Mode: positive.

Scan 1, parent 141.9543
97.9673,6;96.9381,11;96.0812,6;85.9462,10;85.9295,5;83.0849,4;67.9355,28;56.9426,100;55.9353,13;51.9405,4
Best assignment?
Likely inorganic or metal-containing ion.

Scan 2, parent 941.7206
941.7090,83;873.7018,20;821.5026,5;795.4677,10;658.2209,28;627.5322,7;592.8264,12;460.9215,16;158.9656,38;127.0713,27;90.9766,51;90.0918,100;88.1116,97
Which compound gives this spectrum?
Small ions: 90.0918 C4H12NO+, 88.1116 C5H14N+.

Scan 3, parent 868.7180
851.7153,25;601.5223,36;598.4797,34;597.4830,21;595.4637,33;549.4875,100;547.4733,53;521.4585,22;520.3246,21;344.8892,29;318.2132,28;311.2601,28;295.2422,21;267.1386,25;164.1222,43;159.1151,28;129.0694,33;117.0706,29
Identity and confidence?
Small ions: 129.0694 C10H9+.

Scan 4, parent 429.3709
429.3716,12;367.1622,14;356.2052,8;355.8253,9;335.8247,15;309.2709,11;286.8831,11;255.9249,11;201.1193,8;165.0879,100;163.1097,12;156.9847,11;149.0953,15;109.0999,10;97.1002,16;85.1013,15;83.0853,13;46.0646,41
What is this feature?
Fragment formulas: 149.0953 C10H13O+, 97.1002 C7H13+, 85.1013 C6H13+. Tentative composition C29H49O2+. Some main peaks are unassigned, so the spectrum may be mixed.

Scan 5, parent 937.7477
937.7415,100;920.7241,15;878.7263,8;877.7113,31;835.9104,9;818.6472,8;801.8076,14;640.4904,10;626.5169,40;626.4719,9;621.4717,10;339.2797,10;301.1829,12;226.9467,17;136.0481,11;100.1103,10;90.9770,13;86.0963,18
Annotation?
Mass differences fit NH3 to 920.7241. Small ions: 86.0963 C5H12N+.

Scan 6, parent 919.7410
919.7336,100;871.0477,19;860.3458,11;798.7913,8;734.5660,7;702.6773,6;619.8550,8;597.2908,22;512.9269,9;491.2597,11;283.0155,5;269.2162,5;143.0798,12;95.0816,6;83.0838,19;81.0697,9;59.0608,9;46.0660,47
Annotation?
Small ions: 81.0697 C6H9+, 59.0608 C2H7N2+.

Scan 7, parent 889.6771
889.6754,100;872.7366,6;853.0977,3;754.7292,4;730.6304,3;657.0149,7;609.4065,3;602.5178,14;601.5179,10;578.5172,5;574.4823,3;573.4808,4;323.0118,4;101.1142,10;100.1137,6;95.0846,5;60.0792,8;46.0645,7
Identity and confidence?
Small ions: 95.0846 C7H11+, 46.0645 C2H8N+.

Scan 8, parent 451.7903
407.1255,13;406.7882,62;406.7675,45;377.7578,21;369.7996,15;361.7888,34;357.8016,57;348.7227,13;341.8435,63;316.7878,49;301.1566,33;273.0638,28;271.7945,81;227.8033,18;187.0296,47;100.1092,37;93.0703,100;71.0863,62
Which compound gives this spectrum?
Likely inorganic or metal-containing ion.

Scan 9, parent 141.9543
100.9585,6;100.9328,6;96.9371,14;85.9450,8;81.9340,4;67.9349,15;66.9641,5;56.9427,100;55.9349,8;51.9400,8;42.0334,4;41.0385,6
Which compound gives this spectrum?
Likely inorganic or metal-containing ion.

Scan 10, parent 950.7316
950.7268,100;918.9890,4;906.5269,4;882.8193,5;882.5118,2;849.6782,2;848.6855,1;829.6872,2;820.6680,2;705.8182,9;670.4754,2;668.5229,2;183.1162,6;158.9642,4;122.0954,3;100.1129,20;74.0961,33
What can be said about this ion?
Small ions: 122.0954 C8H12N+, 74.0961 C4H12N+.

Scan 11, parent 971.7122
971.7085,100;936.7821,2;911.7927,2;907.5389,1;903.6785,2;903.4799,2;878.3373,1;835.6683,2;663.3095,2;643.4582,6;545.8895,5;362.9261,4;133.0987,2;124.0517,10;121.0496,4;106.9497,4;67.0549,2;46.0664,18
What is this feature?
Small ions: 67.0549 C5H7+.

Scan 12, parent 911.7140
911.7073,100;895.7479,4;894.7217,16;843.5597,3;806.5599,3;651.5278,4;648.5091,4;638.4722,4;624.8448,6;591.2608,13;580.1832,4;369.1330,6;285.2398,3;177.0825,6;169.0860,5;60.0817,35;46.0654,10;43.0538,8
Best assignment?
Small ions: 46.0654 C2H8N+, 43.0538 C3H7+.

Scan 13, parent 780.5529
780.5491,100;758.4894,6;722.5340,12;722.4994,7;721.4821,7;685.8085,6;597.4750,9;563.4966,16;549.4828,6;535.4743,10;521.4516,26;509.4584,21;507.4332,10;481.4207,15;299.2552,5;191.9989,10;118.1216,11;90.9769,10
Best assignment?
Mass differences fit C3H9N to 721.4821. Tentative composition C44H79NO8P+.

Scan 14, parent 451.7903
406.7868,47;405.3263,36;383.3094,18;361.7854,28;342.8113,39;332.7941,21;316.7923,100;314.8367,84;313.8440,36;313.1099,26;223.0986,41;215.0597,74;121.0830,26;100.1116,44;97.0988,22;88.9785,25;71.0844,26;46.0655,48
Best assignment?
Small ions: 100.1116 C6H14N+, 46.0655 C2H8N+.

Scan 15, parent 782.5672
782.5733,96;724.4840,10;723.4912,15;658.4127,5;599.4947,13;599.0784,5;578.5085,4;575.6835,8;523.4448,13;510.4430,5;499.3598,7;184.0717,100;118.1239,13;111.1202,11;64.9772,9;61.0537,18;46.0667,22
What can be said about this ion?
Tentative composition C44H81NO8P+.

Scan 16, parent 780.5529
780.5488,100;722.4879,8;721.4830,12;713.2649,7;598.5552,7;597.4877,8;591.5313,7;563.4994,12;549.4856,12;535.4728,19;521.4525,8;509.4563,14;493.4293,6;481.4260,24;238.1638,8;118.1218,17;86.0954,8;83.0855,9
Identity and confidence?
Mass differences fit C3H9N to 721.4830. Small ions: 118.1218 C6H16NO+, 83.0855 C6H11+.

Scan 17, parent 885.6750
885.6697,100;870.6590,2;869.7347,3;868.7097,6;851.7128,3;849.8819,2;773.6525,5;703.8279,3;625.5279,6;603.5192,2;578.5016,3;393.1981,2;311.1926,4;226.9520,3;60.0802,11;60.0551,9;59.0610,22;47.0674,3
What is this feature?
Small ions: 60.0802 C3H10N+, 59.0610 C2H7N2+.

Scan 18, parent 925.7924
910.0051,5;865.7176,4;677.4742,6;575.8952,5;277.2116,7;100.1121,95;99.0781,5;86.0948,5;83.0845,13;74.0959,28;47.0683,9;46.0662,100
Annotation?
Small ions: 100.1121 C6H14N+, 74.0959 C4H12N+.

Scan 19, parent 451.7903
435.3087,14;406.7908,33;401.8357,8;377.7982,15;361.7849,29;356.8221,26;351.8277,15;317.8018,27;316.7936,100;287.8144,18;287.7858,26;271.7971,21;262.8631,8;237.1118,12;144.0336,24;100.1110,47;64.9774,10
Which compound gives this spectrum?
Likely inorganic or metal-containing ion.

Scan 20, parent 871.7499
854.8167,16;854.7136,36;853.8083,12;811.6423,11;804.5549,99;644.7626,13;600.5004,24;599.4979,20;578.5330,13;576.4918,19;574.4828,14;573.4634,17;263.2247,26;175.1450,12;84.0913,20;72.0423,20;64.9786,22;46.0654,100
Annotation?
Small ions: 46.0654 C2H8N+.

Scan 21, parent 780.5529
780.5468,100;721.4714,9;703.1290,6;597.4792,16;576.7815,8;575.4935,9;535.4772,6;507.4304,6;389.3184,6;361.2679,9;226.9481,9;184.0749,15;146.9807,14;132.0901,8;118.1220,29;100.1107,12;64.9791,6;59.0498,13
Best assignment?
Small ions: 118.1220 C6H16NO+, 59.0498 C3H7O+.

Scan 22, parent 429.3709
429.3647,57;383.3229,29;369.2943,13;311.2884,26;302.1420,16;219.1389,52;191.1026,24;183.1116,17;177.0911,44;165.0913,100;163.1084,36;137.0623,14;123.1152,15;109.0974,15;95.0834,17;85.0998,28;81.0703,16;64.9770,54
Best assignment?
Small ions: 165.0913 C10H13O2+, 81.0703 C6H9+.

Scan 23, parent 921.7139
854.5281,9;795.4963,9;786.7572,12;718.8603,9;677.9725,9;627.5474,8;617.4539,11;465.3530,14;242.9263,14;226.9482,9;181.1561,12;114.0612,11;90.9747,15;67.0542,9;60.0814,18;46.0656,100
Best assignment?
Small ions: 67.0542 C5H7+, 60.0814 C3H10N+, 46.0656 C2H8N+.

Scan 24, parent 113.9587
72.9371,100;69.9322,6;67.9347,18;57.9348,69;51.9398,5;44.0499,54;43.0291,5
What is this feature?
Likely inorganic or metal-containing ion.

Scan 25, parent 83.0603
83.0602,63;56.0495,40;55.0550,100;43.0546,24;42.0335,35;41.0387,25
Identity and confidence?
Mass differences fit HCN to 56.0495. Composition C4H7N2+; not identified further.

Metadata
Organism: Homo sapiens
Mass spectrometer: 6545 Q-TOF LC/MS
Title: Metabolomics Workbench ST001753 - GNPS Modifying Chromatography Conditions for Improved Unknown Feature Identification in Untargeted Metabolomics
Tags: GNPS
MassIVE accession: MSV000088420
